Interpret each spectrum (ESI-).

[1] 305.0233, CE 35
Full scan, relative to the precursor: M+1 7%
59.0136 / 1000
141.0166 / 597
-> Likely salt cluster ion: C8H12O8Na3-. Retention time: 10.9 min.

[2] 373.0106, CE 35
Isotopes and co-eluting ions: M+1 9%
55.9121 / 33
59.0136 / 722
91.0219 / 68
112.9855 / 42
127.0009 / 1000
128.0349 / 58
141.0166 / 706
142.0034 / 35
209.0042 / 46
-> Fragments with one fitting formula: 128.0349 C5H6NO3-, 59.0136 C2H3O2-. Retention time: 10.8 min.

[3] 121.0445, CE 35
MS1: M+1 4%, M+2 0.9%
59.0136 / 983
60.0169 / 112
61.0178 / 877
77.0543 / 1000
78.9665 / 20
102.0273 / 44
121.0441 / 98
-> Losses from the precursor: CO2 to 77.0543. Retention time: 10.8 min.

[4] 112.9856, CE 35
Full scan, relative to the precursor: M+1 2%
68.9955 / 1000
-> [M-H]- of C2HF3O2, probably Trifluoroacetic acid, O=C(O)C(F)(F)F. Class: Carboxylic acids and derivatives. This scan alone may not settle the call. Retention time: 10.8 min.
Peak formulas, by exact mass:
- 68.9955 CF3- (CO2 lost)
Candidates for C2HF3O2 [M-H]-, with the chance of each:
- Trifluoroacetic acid, O=C(O)C(F)(F)F (0.78)
- none of these (0.22)

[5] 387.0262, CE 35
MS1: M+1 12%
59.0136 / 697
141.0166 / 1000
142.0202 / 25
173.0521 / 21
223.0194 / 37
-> Likely salt cluster ion: C10H15O10Na4-. Retention time: 10.8 min.

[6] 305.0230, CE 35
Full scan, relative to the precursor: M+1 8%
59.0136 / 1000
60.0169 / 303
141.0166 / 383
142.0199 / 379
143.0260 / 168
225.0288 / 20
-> Likely salt cluster ion: C8H12O8Na3-. Retention time: 10.8 min.

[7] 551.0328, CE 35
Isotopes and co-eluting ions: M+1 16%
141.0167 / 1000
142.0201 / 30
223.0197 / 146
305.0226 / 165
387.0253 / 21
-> Likely salt cluster ion: C14H21O14Na6-. Retention time: 10.8 min.

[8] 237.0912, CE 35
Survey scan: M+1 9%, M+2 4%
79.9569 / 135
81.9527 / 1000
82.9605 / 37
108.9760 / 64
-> Reads as inorganic or metal-containing ion. Retention time: 10.9 min.

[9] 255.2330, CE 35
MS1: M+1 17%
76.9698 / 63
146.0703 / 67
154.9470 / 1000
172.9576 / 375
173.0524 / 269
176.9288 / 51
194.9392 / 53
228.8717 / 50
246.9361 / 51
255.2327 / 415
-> Composition C16H31O2-; not identified further. Some main peaks are unassigned, so the spectrum may be mixed. Retention time: 10.8 min.

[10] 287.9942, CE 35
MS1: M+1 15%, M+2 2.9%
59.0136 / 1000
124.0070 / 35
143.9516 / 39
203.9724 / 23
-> Candidate ion formulas, none certain: C8H8N3O5P2- (score 0.32, explains 94%). Fragments with one fitting formula: 59.0136 C2H3O2-. Retention time: 10.8 min.

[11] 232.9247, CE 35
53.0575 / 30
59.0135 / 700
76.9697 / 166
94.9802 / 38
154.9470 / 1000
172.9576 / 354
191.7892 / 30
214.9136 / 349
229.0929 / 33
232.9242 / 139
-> Reads as inorganic or metal-containing ion. Retention time: 10.8 min.

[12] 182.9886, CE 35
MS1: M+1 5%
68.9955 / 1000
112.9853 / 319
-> Composition C3HF6O2-; not identified further. This scan alone may not settle the call. Retention time: 10.9 min.
Peak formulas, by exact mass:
- 112.9853 C2F3O2- (CHF3 lost)
- 68.9955 CF3-

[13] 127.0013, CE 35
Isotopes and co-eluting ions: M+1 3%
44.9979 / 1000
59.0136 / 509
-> Likely salt cluster ion: C3H4O4Na-. Retention time: 10.9 min.

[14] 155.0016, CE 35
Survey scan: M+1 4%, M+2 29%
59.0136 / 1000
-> Tentative composition C3H7O5S-. The call may need more than this one scan. Retention time: 10.9 min.
Peak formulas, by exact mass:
- 59.0136 C2H3O2- (CH4O3S lost)
Candidates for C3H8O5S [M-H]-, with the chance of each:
- LLQ, O=S(=O)(O)CC(O)CO (0.45)
- 2,2-dihydroxypropane-1-sulfonic acid, CC(O)(O)CS(=O)(=O)O (0.03)
- none of these (0.52)

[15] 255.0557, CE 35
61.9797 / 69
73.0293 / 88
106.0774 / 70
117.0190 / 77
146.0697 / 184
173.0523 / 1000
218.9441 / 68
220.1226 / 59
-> Fragments with one fitting formula: 117.0190 C4H5O4-, 73.0293 C3H5O2-. The spectrum may be mixed. Retention time: 10.9 min.

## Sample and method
Organism or sample type: Homo sapiens
Mass spectrometer: Thermo Orbitrap Fusion Lumos Tribrid
Preparation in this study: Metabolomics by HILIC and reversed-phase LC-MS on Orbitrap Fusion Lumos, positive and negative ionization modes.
Material: CAR-T cells
Health: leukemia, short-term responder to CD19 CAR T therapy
Treatment: untreated control
Method: HILIC negative mode
This injection: outcome: Short term responders
Project: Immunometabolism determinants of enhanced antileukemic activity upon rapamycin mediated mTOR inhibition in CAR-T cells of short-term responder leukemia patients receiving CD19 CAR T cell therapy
